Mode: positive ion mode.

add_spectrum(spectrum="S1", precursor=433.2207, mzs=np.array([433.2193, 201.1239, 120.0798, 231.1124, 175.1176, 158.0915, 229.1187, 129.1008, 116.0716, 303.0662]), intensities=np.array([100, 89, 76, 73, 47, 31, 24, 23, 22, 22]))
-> Low-mass fragments fit 158.0915 C6H12N3O2+, 120.0798 C8H10N+. Possible markers: 120.0798 (phenylalanine immonium). Retention time: 115 s.

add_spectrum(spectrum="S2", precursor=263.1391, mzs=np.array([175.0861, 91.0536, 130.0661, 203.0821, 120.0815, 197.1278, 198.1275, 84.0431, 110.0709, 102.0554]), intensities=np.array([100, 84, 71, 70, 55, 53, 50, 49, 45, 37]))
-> Ion C14H19N2O3+, likely [M+H]+ of C14H18N2O3; structure open. Retention time: 77 s.

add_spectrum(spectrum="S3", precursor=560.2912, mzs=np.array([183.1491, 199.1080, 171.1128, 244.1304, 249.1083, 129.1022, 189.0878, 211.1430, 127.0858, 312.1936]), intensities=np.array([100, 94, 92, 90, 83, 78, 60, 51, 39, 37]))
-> Low-mass fragments fit 129.1022 C6H13N2O+. Retention time: 85 s.

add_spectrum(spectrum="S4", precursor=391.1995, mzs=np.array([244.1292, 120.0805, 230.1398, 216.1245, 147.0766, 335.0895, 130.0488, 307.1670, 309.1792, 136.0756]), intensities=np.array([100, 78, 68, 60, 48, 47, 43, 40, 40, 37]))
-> Low-mass fragments fit 130.0488 C5H8NO3+, 120.0805 C8H10N+. Possible markers: 120.0805 (phenylalanine immonium). Retention time: 82 s.

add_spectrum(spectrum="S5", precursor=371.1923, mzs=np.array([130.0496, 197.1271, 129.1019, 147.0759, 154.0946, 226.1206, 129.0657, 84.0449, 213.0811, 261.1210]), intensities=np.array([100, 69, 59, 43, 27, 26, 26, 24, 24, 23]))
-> Low-mass fragments fit 147.0759 C5H11N2O3+, 130.0496 C5H8NO3+, 129.0657 C5H9N2O2+, 84.0449 C4H6NO+. Possible markers: 84.0449 (glutamate or glutamine fragment). Retention time: 88 s.

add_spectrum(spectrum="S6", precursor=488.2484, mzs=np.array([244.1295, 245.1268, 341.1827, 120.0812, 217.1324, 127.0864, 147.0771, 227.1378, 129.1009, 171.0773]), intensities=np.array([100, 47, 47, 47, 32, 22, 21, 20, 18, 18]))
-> Low-mass fragments fit 120.0812 C8H10N+. Possible markers: 120.0812 (phenylalanine immonium). Retention time: 120 s.

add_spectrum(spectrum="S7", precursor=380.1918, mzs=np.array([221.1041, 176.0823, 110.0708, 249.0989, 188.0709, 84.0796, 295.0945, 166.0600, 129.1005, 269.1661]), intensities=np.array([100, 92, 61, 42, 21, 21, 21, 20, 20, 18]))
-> Ion C17H26N5O5+, likely [M+H]+ of C17H25N5O5; structure open. Estimated probability 0.75. Retention time: 112 s.
Annotated peaks: 84.0796 C5H10N+ | 110.0708 C5H8N3+ | 166.0600 C7H8N3O2+ | 176.0823 C9H10N3O+ | 188.0709 C11H10NO2+
Chance of each structure for C17H25N5O5 [M+H]+: COC(=O)C(NC(=O)C(Cc1cnc[nH]1)NC(=O)C1CCC(=O)N1)C(C)C (in silico) (8%) | CC(C)CC(NC(=O)C(Cc1cnc[nH]1)NC(=O)C1CCC(=O)N1)C(=O)O (in silico) (6%) | CCC(C)C(NC(=O)C(Cc1cnc[nH]1)NC(=O)C1CCC(=O)N1)C(=O)O (in silico) (4%) | something else (82%)

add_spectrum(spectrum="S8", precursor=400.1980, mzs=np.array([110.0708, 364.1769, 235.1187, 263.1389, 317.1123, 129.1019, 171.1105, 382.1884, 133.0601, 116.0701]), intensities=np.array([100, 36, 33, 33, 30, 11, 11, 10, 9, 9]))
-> Tentative formulas, best first: C20H26N5O4+ 0.48. Precursor loses H2O to 382.1884, 2 H2O to 364.1769. Low-mass fragments fit 116.0701 C5H10NO2+, 110.0708 C5H8N3+. Possible markers: 110.0708 (histidine immonium). Retention time: 70 s.

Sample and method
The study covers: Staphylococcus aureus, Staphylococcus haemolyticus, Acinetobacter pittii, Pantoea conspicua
MS platform: maXis
Preparation in this study: 50% MeOH extraction of bacterial isolates; C18 reversed-phase UHPLC, Bruker maXis Impact QTOF, positive mode LC-MS/MS, 5 uL injection.
Study design: Bacterial isolates from the International Space Station were extracted with 50% methanol and profiled by C18 LC-MS/MS in positive mode. The study pairs metabolomic data with metagenomes of each isolate. Runs include isolate samples, solvent and resuspension buffer blanks.
This injection: extract: 50% methanol; method: C18 reversed phase, positive mode, maXis Impact; material: bacterial isolate extract
Data set: Metabolome vs Metagenome Project
